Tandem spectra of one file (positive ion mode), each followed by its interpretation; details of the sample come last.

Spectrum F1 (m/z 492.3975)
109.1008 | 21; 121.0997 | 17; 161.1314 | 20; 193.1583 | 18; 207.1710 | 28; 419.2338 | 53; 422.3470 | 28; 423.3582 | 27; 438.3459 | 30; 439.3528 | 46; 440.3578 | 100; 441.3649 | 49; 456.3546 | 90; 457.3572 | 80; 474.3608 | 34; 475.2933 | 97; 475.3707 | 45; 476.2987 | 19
Losses from the precursor: NH3 to 475.3707. No formula scored well. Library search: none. Eluted at 459 s.

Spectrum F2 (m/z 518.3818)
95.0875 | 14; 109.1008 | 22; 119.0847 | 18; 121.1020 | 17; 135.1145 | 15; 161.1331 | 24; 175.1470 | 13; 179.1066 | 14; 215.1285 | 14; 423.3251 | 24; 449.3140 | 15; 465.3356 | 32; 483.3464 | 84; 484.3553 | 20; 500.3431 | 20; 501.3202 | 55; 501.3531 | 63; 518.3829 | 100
Losses from the precursor: H2O + NH3 to 483.3464. No formula scored well. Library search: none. Eluted at 471 s.

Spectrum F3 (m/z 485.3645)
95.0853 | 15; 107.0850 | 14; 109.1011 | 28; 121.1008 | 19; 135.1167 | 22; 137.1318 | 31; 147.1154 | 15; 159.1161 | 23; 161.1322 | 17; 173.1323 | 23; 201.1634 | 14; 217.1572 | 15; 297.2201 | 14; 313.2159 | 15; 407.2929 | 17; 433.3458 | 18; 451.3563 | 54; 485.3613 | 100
Ion formula C31H49O4+; adduct and structure open. Estimated probability 0.97. Eluted at 481 s.
Assigned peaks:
485.3613: C31H49O4+ (precursor)
313.2159: C21H29O2+
201.1634: C15H21+
173.1323: C13H17+
109.1011: C8H13+
107.0850: C8H11+
95.0853: C7H11+

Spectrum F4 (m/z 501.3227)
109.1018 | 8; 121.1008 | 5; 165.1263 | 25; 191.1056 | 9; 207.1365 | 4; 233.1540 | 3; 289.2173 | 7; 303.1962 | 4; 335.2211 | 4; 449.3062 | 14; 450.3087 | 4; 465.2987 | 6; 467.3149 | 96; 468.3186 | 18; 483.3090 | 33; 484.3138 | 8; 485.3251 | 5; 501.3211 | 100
Best ion formula, uncertain: C30H45O6+. Eluted at 474 s.

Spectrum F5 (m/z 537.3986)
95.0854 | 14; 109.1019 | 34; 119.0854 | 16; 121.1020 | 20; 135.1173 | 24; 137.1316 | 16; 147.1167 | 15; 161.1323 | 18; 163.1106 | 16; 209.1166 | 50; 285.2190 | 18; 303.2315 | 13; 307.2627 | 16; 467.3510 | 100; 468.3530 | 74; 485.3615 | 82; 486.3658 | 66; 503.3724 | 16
Fragments with one fitting formula: 119.0854 C9H11+, 109.1019 C8H13+, 95.0854 C7H11+. No formula scored well. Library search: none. Eluted at 466 s.

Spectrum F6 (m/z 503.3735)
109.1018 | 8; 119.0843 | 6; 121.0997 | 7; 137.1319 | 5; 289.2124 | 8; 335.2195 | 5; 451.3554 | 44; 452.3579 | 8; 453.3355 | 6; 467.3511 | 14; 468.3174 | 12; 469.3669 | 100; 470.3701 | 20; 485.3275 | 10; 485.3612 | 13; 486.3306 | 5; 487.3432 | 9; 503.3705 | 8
Best ion formula, uncertain: C31H51O5+. Eluted at 476 s.

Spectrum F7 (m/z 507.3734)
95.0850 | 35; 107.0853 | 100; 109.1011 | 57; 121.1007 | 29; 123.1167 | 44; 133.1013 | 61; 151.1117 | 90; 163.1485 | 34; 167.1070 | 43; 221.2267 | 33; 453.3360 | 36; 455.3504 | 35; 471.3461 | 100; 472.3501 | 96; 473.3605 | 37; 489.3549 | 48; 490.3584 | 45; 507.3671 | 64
Fragments with one fitting formula: 109.1011 C8H13+, 107.0853 C8H11+. No formula scored well. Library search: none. Eluted at 472 s.

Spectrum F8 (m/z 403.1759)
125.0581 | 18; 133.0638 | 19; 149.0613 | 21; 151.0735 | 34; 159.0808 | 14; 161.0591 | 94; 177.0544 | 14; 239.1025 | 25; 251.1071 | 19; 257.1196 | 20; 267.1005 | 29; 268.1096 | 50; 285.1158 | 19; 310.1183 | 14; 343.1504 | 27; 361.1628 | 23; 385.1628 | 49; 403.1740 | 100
Best ion formula, uncertain: C22H27O7+. The call may need more than this one scan. Eluted at 485 s.

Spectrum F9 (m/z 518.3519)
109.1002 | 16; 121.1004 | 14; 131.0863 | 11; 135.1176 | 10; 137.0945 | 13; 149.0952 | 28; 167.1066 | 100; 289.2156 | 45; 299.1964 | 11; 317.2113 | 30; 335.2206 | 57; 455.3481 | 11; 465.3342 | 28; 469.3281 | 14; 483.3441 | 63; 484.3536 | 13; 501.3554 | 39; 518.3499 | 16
Best ion formula, uncertain: C30H48NO6+. A better scan would help confirm this. Eluted at 480 s.

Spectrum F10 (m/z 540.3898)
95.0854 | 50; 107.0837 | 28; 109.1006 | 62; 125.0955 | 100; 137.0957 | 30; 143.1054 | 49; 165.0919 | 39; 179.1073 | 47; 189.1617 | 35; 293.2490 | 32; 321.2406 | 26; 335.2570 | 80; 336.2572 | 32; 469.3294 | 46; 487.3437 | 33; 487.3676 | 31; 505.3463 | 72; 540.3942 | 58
Best ion formula, uncertain: C30H54NO7+. Another ion of the same compound would help confirm this. Eluted at 473 s.

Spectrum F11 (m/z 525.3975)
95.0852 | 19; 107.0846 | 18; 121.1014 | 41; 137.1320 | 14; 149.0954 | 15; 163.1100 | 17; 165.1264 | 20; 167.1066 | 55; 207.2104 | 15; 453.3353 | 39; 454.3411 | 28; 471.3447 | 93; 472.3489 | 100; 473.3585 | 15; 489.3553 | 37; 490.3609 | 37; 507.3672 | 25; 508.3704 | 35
Losses from the precursor: NH3 to 508.3704, H2O + NH3 to 490.3609. Fragments with one fitting formula: 95.0852 C7H11+. No formula scored well. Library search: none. Eluted at 484 s.

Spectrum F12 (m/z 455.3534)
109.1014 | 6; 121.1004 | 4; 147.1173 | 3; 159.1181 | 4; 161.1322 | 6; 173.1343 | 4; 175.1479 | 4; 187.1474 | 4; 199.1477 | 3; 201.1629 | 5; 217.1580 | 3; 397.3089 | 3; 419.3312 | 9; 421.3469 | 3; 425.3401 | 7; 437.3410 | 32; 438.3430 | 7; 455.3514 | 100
Ion C30H47O3+, likely [M+H]+ of C30H46O3; structure open. Estimated probability 0.78. Eluted at 461 s.
Assigned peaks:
455.3514: C30H47O3+ (precursor)
437.3410: C30H45O2+
419.3312: C30H43O+
199.1477: C15H19+
173.1343: C13H17+
109.1014: C8H13+

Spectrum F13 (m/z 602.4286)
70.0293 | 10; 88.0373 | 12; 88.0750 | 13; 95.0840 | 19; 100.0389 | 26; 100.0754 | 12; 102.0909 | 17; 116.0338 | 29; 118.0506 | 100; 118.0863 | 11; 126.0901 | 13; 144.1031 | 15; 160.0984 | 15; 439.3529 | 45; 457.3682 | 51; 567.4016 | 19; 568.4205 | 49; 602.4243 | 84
Fragments with one fitting formula: 160.0984 C7H14NO3+, 144.1031 C7H14NO2+, 118.0863 C5H12NO2+, 118.0506 C4H8NO3+, 116.0338 C4H6NO3+, 88.0750 C4H10NO+, 70.0293 C3H4NO+. No formula scored well. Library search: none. Eluted at 467 s.

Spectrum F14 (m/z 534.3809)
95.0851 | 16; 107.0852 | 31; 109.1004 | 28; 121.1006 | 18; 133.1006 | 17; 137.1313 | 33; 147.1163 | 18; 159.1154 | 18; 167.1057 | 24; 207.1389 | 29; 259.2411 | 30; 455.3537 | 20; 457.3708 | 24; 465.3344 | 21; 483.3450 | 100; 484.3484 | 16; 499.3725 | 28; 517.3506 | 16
No formula scored well. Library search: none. Eluted at 471 s.

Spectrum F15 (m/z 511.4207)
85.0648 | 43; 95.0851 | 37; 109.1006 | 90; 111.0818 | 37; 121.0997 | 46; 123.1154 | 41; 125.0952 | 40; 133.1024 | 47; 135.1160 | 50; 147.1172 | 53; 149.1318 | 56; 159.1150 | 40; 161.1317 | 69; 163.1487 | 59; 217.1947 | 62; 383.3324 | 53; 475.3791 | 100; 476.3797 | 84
Fragments with one fitting formula: 111.0818 C7H11O+. No formula scored well. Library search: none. Eluted at 480 s.

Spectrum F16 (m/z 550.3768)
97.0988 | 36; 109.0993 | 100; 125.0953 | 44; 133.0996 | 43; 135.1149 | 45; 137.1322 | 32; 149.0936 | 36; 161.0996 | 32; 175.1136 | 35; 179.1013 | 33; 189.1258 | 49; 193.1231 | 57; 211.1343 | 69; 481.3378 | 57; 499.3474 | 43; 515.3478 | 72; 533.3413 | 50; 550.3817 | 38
No formula scored well. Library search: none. Eluted at 476 s.

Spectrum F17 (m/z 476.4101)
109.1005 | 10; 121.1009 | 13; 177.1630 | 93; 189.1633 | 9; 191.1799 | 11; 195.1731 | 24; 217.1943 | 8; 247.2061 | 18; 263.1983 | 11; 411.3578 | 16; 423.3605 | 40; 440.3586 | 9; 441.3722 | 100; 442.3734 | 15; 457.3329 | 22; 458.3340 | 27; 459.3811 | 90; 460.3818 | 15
Best ion formula, uncertain: C30H54NO3+. A better scan would help confirm this. Eluted at 461 s.

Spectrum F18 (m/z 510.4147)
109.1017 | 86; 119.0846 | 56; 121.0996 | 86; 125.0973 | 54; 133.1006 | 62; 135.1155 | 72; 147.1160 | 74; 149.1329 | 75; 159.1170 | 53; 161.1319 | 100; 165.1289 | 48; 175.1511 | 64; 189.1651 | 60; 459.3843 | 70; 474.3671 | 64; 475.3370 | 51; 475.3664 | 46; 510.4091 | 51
Fragments with one fitting formula: 165.1289 C11H17O+, 125.0973 C8H13O+, 109.1017 C8H13+. No formula scored well. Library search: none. Eluted at 463 s.

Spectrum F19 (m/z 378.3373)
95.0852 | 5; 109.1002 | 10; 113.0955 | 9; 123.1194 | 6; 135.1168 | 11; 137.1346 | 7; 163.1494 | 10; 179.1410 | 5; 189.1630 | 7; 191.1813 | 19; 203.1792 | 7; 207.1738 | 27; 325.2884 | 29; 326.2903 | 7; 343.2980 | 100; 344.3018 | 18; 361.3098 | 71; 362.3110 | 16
Losses from the precursor: NH3 to 361.3098. Fragments with one fitting formula: 95.0852 C7H11+. No formula scored well. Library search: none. Eluted at 465 s.

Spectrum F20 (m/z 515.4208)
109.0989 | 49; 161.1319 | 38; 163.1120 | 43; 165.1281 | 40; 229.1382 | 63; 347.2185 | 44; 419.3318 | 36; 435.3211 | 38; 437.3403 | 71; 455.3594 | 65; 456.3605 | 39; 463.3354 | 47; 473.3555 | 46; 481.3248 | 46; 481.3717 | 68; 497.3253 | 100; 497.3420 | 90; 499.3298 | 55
Best ion formula, uncertain: C32H55N2O3+. Another ion of the same compound would help confirm this. Eluted at 485 s.

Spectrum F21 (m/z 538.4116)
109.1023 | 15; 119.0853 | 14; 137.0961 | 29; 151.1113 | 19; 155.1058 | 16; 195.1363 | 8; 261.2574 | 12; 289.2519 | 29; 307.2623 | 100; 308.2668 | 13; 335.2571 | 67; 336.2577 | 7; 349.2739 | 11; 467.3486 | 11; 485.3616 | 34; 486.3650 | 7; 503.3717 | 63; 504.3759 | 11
Best ion formula, uncertain: C31H56NO6+. Estimated probability 0.80. Eluted at 469 s.
Assigned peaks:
503.3717: C31H51O5+
485.3616: C31H49O4+
349.2739: C22H37O3+
307.2623: C20H35O2+
289.2519: C20H33O+
261.2574: C19H33+
151.1113: C10H15O+
137.0961: C9H13O+
119.0853: C9H11+
109.1023: C8H13+

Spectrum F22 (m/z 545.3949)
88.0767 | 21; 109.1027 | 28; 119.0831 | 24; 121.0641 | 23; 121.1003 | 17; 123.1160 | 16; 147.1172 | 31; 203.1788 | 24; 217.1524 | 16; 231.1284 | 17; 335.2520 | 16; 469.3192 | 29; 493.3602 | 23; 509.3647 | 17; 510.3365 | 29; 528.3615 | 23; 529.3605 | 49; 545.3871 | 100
Fragments with one fitting formula: 109.1027 C8H13+, 88.0767 C4H10NO+. No formula scored well. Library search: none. Eluted at 477 s.

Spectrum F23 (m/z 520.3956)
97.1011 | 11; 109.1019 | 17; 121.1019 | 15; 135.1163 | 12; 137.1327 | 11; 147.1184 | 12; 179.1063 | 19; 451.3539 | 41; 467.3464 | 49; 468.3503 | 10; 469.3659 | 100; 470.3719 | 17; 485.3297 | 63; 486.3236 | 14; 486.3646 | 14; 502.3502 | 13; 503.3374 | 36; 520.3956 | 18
Fragments with one fitting formula: 137.1327 C10H17+, 109.1019 C8H13+, 97.1011 C7H13+. No formula scored well. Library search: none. Eluted at 475 s.

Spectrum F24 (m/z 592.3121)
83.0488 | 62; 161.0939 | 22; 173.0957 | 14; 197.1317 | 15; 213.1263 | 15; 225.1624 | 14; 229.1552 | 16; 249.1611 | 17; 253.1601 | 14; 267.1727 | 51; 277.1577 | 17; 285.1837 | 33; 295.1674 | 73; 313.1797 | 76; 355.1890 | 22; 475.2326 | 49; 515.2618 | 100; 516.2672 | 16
Ion C31H46NO10+, likely [M+NH4]+ of C31H42O10; structure open. Eluted at 470 s.

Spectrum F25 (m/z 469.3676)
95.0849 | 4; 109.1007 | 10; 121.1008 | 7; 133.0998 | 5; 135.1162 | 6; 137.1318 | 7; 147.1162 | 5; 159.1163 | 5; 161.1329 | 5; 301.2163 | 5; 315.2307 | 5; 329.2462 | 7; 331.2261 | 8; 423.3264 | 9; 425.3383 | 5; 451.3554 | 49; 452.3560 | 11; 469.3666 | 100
Losses from the precursor: C2H6O to 423.3264. No formula scored well. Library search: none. Eluted at 475 s.

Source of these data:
Source given for the study: eudicotyledons
Acquired on: Maxis II q-TOF
Preparation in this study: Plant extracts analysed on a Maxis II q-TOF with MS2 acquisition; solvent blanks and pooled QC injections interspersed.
Study: Various plant parts
Tags: Euphorbia, LC-MS
